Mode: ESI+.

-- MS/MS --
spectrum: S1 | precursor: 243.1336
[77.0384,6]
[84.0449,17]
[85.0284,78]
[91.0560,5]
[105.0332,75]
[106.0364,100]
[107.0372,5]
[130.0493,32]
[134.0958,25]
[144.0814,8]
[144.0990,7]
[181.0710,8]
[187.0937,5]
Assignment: Ion formula probably C11H19N2O4+. Confidence 0.66. Elutes at 1.5 min.
Annotated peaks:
  134.0958: C9H12N+
  130.0493: C5H8NO3+
  105.0332: C7H5O+
  85.0284: C4H5O2+
  84.0449: C4H6NO+
  77.0384: C6H5+

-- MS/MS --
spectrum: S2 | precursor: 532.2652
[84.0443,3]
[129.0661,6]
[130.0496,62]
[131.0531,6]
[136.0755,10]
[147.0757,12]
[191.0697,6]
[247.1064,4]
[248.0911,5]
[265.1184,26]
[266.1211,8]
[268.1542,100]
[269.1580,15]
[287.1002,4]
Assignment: Candidate ion formulas, none certain: C27H38N3O8+ (91% of fragment height). By mass alone: 147.0757 C5H11N2O3+, 136.0755 C8H10NO+, 130.0496 C5H8NO3+. Elutes at 1.5 min.

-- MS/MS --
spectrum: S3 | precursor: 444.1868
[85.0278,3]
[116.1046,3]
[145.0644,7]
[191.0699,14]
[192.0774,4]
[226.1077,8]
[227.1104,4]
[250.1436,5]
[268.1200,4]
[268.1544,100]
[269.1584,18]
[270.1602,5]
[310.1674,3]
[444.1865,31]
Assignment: Tentatively CC(C)NCC(COc1ccc(CC(=O)O)cc1)OC1OC(C(=O)O)C(O)C(O)C1O or a related isomer (C20H29NO10, [M+H]+). Likely class: Organooxygen compounds. Confidence 0.69. Elutes at 2.2 min.
Annotated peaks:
  444.1865: precursor
  268.1544: C14H22NO4+
  250.1436: C14H20NO3+
  226.1077: C11H16NO4+
  191.0699: C11H11O3+
  145.0644: C10H9O+
Chance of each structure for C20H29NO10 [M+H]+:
  CC(C)NCC(COc1ccc(CC(=O)O)cc1)OC1OC(C(=O)O)C(O)C(O)C1O: 69%
  CC(C)NCC(O)COc1ccc(CC(=O)OC2OC(C(=O)O)C(O)C(O)C2O)cc1 (in silico): 3%
  something else: 28%

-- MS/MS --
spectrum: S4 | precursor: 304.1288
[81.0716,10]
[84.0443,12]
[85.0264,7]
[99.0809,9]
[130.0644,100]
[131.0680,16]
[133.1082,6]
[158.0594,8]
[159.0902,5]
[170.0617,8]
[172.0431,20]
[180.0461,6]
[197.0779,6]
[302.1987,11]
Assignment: Ion C15H18N3O4+, likely [M+H]+ of C15H17N3O4; structure open. This scan alone may not settle the call. Confidence 0.76. Elutes at 2.3 min.
Annotated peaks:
  159.0902: C10H11N2+
  158.0594: C10H8NO+
  130.0644: C9H8N+
  99.0809: C6H11O+
  84.0443: C4H6NO+
Chance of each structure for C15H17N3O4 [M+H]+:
  indol-3-ylacetylglutamine, NC(=O)CCC(NC(=O)Cc1c[nH]c2ccccc12)C(=O)O: 32%
  NC(=O)CCC(NC(=O)Cc1cc2ccccc2[nH]1)C(=O)O: 3%
  something else: 65%

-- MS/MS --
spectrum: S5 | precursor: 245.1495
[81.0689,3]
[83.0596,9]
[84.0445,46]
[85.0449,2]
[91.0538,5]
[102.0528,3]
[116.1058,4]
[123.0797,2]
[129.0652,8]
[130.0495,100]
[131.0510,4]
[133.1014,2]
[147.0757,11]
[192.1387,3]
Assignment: [M+H]+ of C11H20N2O4, probably hexanoylglutamine, CCCCCC(=O)NC(CCC(N)=O)C(=O)O. Likely class: Carboxylic acids and derivatives. Confidence 0.77. Elutes at 2.5 min.
Annotated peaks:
  147.0757: C5H11N2O3+ (piece *NC(CCC(N)=O)C(=O)O)
  130.0495: C5H8NO3+ (piece *C(CCC(N)=O)C(=O)O)
  129.0652: C5H9N2O2+
  116.1058: C6H14NO+ (piece *NC(=O)CCCCC)
  91.0538: C7H7+
  84.0445: C4H6NO+
  83.0596: C4H7N2+
Chance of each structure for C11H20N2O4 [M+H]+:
  hexanoylglutamine, CCCCCC(=O)NC(CCC(N)=O)C(=O)O: 77%
  something else: 23%

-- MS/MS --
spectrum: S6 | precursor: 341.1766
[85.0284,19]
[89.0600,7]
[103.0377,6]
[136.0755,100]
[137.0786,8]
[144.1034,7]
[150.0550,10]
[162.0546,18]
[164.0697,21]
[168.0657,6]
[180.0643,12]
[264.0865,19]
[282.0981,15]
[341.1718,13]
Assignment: By mass alone: 136.0755 C8H10NO+, 89.0600 C4H9O2+, 85.0284 C4H5O2+. Possible markers: 136.0755 (tyrosine immonium). Elutes at 2.6 min.

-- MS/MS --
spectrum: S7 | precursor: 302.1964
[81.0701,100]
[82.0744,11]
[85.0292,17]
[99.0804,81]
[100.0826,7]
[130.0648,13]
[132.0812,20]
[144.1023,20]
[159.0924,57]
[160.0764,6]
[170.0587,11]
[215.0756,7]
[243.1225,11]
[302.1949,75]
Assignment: Ion C15H28NO5+, likely [M+H]+ of C15H27NO5; structure open. This scan alone may not settle the call. Confidence 0.87. Elutes at 2.7 min.
Annotated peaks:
  302.1949: precursor
  243.1225: C12H19O5+ (C3H9N lost)
  144.1023: C7H14NO2+
  132.0812: C9H10N+
  130.0648: C9H8N+
  99.0804: C6H11O+
  81.0701: C6H9+
Chance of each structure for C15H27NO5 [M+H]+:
  CC1CCCC(CC(=O)OC(CC(=O)[O-])C[N+](C)(C)C)O1 (in silico): 11%
  CCC1CCC(CC(=O)OC(CC(=O)[O-])C[N+](C)(C)C)O1 (in silico): 3%
  something else: 86%

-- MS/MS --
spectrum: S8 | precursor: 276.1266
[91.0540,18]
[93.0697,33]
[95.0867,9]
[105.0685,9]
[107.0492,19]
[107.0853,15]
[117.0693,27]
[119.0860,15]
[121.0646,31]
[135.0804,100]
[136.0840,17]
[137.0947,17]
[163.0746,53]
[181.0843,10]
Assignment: Ion formula probably C12H22NO4S+. Confidence 0.66. Elutes at 2.7 min.
Annotated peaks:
  163.0746: C10H11O2+
  137.0947: C9H13O+
  135.0804: C9H11O+
  121.0646: C8H9O+
  119.0860: C9H11+
  117.0693: C9H9+
  107.0853: C8H11+
  107.0492: C7H7O+
  93.0697: C7H9+
  91.0540: C7H7+

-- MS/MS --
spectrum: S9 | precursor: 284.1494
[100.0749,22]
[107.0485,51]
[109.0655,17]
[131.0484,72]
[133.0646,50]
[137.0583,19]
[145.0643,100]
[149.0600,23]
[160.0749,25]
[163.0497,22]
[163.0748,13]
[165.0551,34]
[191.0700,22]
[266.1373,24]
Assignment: Ion C14H22NO5+, likely [M+H]+ of C14H21NO5; structure open. Confidence 0.76. Elutes at 2.8 min.
Annotated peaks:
  266.1373: C14H20NO4+ (H2O lost)
  191.0700: C11H11O3+ (C3H11NO2 lost)
  165.0551: C9H9O3+
  163.0748: C10H11O2+
  149.0600: C9H9O2+
  145.0643: C10H9O+
  133.0646: C9H9O+
  131.0484: C9H7O+
  107.0485: C7H7O+
  100.0749: C5H10NO+
Chance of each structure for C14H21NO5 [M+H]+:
  CC(C)N(O)CC(O)COc1ccc(CC(=O)O)cc1 (in silico): 14%
  something else: 86%

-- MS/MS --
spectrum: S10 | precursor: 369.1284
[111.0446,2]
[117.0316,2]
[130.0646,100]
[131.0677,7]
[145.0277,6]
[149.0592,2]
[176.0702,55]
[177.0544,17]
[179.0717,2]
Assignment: Ion C16H21N2O8+, likely [M+NH4]+ of C16H17NO8; structure open. Confidence 0.78. Elutes at 2.8 min.
Annotated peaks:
  177.0544: C10H9O3+
  176.0702: C10H10NO2+
  145.0277: C9H5O2+
  130.0646: C9H8N+
Chance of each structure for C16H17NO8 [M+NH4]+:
  Indolylacetylglucuronide, O=C(Cc1c[nH]c2ccccc12)OC1OC(C(=O)O)C(O)C(O)C1O: 13%
  O=C(O)Cc1cn(C2OC(C(=O)O)C(O)C(O)C2O)c2ccccc12 (in silico): 4%
  something else: 83%

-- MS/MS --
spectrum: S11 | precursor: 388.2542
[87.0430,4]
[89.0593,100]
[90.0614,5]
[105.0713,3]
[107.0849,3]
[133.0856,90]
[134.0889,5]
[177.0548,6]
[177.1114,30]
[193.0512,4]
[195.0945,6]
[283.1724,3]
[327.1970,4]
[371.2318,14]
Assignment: [M+NH4]+ of C16H34O9, probably Octaethylene glycol, OCCOCCOCCOCCOCCOCCOCCOCCO. Likely class: Organooxygen compounds. Confidence 0.88. Elutes at 2.8 min.
Annotated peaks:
  177.1114: C8H17O4+ (piece *CCOCCOCCOCCO)
  177.0548: C10H9O3+
  133.0856: C6H13O3+ (piece *CCOCCOCCO)
  89.0593: C4H9O2+ (piece *CCOCCO)
  87.0430: C4H7O2+
Chance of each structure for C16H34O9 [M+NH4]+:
  Octaethylene glycol, OCCOCCOCCOCCOCCOCCOCCOCCO: 88%
  something else: 12%

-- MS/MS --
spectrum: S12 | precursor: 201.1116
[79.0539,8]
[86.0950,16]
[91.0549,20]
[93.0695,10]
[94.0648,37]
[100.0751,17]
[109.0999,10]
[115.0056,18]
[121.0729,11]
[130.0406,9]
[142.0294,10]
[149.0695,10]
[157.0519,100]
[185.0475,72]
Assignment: By mass alone: 94.0648 C6H8N+, 93.0695 C7H9+, 79.0539 C6H7+. Elutes at 2.8 min.

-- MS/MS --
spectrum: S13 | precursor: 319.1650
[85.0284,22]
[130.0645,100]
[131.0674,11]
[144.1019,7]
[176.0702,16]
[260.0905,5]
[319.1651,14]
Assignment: [M+H]+ of C17H22N2O4; best candidate, uncertain: C[N+](C)(C)CC(CC(=O)[O-])OC(=O)Cc1c[nH]c2ccccc12. Likely class: Indoles and derivatives. Confidence 0.64. Elutes at 2.8 min.
Annotated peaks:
  319.1651: precursor
  260.0905: C14H14NO4+ (C3H9N lost)
  176.0702: C10H10NO2+
  144.1019: C7H14NO2+
  130.0645: C9H8N+
  85.0284: C4H5O2+
Chance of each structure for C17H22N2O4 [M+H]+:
  C[N+](C)(C)CC(CC(=O)[O-])OC(=O)Cc1c[nH]c2ccccc12: 64%
  something else: 36%

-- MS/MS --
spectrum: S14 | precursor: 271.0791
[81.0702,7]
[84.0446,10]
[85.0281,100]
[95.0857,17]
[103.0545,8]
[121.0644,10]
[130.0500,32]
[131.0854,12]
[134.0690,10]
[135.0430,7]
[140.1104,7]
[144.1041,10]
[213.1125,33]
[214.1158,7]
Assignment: Ion C10H16NaO7+, likely [M+Na]+ of C10H16O7; structure open. Likely class: Carboxylic acids and derivatives. Another ion of the same compound would help confirm this. Confidence 0.89. Elutes at 2.9 min.
Annotated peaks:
  135.0430: C8H7O2+
  121.0644: C8H9O+
  103.0545: C8H7+
  95.0857: C7H11+
  85.0281: C4H5O2+
  81.0702: C6H9+

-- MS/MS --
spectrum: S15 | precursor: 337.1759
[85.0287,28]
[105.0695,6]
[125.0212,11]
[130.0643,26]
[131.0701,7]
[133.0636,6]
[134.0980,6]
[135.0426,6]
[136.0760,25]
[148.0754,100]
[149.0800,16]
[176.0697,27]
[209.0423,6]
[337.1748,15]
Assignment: Ion formula probably C17H25N2O5+. Confidence 0.66. Elutes at 2.9 min.
Annotated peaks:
  337.1748: precursor
  176.0697: C10H10NO2+
  148.0754: C9H10NO+
  136.0760: C8H10NO+
  133.0636: C9H9O+
  130.0643: C9H8N+
  105.0695: C8H9+
  85.0287: C4H5O2+
Chance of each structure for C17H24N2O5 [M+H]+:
  C[N+](C)(C)CC(CC(=O)[O-])OC(=O)CCC(=O)Nc1ccccc1 (in silico): 14%
  something else: 86%

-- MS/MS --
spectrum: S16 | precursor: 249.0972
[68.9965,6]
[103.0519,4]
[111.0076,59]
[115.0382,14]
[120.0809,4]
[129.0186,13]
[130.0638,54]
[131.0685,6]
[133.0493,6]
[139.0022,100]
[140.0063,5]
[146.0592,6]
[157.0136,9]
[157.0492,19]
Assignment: Ion C10H17O7+, likely [M+H]+ of C10H16O7; structure open. Elutes at 2.9 min.

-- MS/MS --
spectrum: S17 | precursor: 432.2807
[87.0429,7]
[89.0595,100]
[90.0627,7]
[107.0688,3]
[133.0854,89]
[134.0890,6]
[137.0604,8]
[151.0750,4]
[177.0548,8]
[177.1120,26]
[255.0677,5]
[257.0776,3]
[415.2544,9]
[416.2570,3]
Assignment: [M+NH4]+ of C18H38O10, probably Nonaethylene glycol, OCCOCCOCCOCCOCCOCCOCCOCCOCCO. Likely class: Organooxygen compounds. Confidence 0.85. Elutes at 3.0 min.
Annotated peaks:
  415.2544: C18H39O10+ (NH3 lost)
  177.1120: C8H17O4+ (piece *CCOCCOCCOCCO)
  177.0548: C10H9O3+
  133.0854: C6H13O3+ (piece *CCOCCOCCO)
  89.0595: C4H9O2+ (piece *CCOCCO)
  87.0429: C4H7O2+
Chance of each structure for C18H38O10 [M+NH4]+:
  Nonaethylene glycol, OCCOCCOCCOCCOCCOCCOCCOCCOCCO: 85%
  something else: 15%

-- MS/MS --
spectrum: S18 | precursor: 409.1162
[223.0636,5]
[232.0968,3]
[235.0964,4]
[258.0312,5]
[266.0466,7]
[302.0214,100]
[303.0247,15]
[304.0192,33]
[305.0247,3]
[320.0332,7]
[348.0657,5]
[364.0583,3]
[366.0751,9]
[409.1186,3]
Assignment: Ion formula probably C19H22ClN2O6+. Some main peaks are unassigned, so the spectrum may be mixed. Elutes at 3.0 min.

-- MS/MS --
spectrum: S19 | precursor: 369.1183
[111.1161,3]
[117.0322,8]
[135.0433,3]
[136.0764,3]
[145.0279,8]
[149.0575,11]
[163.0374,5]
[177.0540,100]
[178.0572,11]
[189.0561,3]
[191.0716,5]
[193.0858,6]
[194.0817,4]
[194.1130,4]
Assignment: [M+H]+ of C17H20O9; probably 3-O-Feruloylquinic acid, COc1cc(C=CC(=O)OC2CC(O)(C(=O)O)CC(O)C2O)ccc1O or a near isomer. This scan alone may not settle the call. Confidence 0.72. Elutes at 3.0 min.
Annotated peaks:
  193.0858: C11H13O3+
  177.0540: C10H9O3+
  145.0279: C9H5O2+
  117.0322: C8H5O+
Chance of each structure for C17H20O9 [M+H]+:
  3-O-Feruloylquinic acid, COc1cc(C=CC(=O)OC2CC(O)(C(=O)O)CC(O)C2O)ccc1O: 46%
  Methyl chlorogenate, COC(=O)C1(O)CC(O)C(O)C(OC(=O)C=Cc2ccc(O)c(O)c2)C1: 12%
  COc1ccc(C=CC(=O)OC2CC(O)(C(=O)O)CC(O)C2O)cc1O: 11%
  COc1ccc(C=CC(=O)OC2C(O)CC(O)(C(=O)O)CC2O)cc1O: 7%
  something else: 24%

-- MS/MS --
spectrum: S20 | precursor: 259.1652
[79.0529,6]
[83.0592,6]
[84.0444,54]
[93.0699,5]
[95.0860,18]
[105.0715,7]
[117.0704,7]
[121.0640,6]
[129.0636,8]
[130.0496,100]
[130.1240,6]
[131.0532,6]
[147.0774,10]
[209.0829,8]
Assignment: Ion C12H23N2O4+, likely [M+H]+ of C12H22N2O4; structure open. Likely class: Carboxylic acids and derivatives. This scan alone may not settle the call. Confidence 0.92. Elutes at 3.2 min.
Annotated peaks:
  130.0496: C5H8NO3+
  121.0640: C8H9O+
  117.0704: C9H9+
  95.0860: C7H11+
  93.0699: C7H9+
  84.0444: C4H6NO+
  83.0592: C4H7N2+
Chance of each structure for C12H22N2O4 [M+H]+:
  Gln-C7:0, CCCCCCC(=O)NC(CCC(N)=O)C(=O)O: 17%
  4-methylhexanoylglutamine, CCC(C)CCC(=O)NC(CCC(N)=O)C(=O)O: 9%
  CC(C)CCCC(=O)NC(CCC(N)=O)C(=O)O (in silico): 5%
  something else: 69%

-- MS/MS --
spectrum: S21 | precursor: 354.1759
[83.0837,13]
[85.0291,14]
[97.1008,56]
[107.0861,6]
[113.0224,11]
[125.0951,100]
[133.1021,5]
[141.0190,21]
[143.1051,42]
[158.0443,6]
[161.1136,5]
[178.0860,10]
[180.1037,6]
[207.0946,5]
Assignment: By mass alone: 113.0224 C5H5O3+, 97.1008 C7H13+. Elutes at 3.2 min.

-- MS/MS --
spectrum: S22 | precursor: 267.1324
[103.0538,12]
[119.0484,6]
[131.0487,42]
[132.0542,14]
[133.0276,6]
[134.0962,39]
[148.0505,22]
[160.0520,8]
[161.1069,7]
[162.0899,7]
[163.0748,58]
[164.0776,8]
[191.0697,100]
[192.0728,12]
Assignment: Ion formula probably C13H19N2O4+. The call may need more than this one scan. Confidence 0.74. Elutes at 3.3 min.
Annotated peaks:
  191.0697: C11H11O3+ (C2H8N2O lost)
  163.0748: C10H11O2+
  162.0899: C10H12NO+
  161.1069: C10H13N2+
  148.0505: C9H8O2+•
  134.0962: C9H12N+
  133.0276: C8H5O2+
  131.0487: C9H7O+
  119.0484: C8H7O+
  103.0538: C8H7+
Chance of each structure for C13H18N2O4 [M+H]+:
  COC(=O)c1cc(NC(CC(C)C)C(=O)O)ccn1: 12%
  COC(=O)c1ccc(NC(CC(C)C)C(=O)O)cn1 (in silico): 11%
  something else: 77%

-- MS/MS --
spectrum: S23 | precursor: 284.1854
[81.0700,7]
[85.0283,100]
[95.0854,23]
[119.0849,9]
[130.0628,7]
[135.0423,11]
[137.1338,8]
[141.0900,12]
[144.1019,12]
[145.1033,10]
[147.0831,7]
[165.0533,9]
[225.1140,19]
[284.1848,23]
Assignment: Composition C15H26NO4+; not identified further. This scan alone may not settle the call. Confidence 0.95. Elutes at 3.3 min.
Annotated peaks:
  284.1848: precursor
  144.1019: C7H14NO2+
  141.0900: C8H13O2+
  119.0849: C9H11+
  95.0854: C7H11+
  85.0283: C4H5O2+
  81.0700: C6H9+

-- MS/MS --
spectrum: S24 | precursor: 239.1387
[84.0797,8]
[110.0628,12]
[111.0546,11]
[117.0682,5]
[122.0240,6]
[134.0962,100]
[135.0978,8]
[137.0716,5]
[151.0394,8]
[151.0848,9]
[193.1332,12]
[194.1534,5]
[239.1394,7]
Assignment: Ion C12H19N2O3+, likely [M+H]+ of C12H18N2O3; structure open. Likely class: Carboxylic acids and derivatives. This scan alone may not settle the call. Confidence 0.90. Elutes at 3.4 min.
Annotated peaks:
  239.1394: precursor
  193.1332: C11H17N2O+ (CH2O2 lost)
  151.0394: C8H7O3+ (C4H12N2 lost)
  134.0962: C9H12N+
  122.0240: C6H4NO2+
  111.0546: C5H7N2O+
  84.0797: C5H10N+
Chance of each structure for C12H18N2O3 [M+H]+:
  CC(=O)NC(CCCCn1cccc1)C(=O)O (in silico): 19%
  something else: 81%

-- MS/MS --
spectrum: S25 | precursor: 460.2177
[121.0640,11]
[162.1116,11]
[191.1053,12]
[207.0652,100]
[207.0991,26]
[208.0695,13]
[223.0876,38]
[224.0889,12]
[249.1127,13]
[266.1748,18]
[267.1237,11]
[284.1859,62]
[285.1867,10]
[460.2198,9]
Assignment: Ion C21H34NO10+, likely [M+H]+ of C21H33NO10; structure open. Likely class: Organooxygen compounds. This scan alone may not settle the call. Confidence 0.86. Elutes at 3.4 min.
Annotated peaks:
  460.2198: precursor
  284.1859: C15H26NO4+
  266.1748: C15H24NO3+
  207.0652: C11H11O4+
  191.1053: C12H15O2+
  162.1116: C7H16NO3+
  121.0640: C8H9O+

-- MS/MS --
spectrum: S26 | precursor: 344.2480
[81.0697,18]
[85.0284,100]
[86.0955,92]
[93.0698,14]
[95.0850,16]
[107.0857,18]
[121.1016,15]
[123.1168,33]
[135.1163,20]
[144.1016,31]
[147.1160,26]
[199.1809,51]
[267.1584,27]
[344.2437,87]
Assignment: By mass alone: 144.1016 C7H14NO2+, 135.1163 C10H15+, 123.1168 C9H15+, 121.1016 C9H13+, 107.0857 C8H11+, 95.0850 C7H11+, 93.0698 C7H9+, 86.0955 C5H12N+, 85.0284 C4H5O2+, 81.0697 C6H9+. Possible markers: 86.0955 (leucine or isoleucine immonium). Elutes at 3.4 min.

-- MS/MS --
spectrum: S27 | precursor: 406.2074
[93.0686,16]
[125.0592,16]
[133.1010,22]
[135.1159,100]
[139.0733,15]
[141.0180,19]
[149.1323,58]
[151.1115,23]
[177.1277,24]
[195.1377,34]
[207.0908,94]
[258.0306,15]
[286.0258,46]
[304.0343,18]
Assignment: Ion formula probably C18H32NO9+. Another ion of the same compound would help confirm this. Confidence 0.86. Elutes at 3.6 min.
Annotated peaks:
  195.1377: C12H19O2+
  177.1277: C12H17O+
  151.1115: C10H15O+
  149.1323: C11H17+
  141.0180: C6H5O4+
  135.1159: C10H15+
  133.1010: C10H13+
  125.0592: C7H9O2+

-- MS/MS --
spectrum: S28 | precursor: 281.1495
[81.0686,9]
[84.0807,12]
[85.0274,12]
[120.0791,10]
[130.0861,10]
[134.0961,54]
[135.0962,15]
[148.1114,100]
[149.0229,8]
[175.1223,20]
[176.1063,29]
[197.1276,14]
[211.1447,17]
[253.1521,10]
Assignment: Ion C14H21N2O4+, likely [M+H]+ of C14H20N2O4; structure open. Confidence 0.82. Elutes at 3.6 min.
Annotated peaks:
  197.1276: C10H17N2O2+ (C4H4O2 lost)
  176.1063: C11H14NO+
  175.1223: C11H15N2+
  149.0229: C8H5O3+
  148.1114: C10H14N+
  134.0961: C9H12N+
  130.0861: C6H12NO2+
  85.0274: C4H5O2+
  84.0807: C5H10N+
Chance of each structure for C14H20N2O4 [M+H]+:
  CC(=O)NC(CCCCn1c(C)ccc1C=O)C(=O)O (in silico): 17%
  something else: 83%

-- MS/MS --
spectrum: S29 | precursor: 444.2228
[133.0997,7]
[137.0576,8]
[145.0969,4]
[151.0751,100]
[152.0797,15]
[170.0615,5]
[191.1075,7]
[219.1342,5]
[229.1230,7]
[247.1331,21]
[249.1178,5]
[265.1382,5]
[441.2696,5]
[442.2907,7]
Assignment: Ion formula probably C21H34NO9+. Confidence 0.64. Elutes at 3.7 min.
Annotated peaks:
  247.1331: C15H19O3+
  151.0751: C9H11O2+

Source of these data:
Source: Homo sapiens
Acquired on: maXis
Material: urine
Treatment: storage in freezer for 3 months
Data set: Urine Storage Study 5.16.22
Accession: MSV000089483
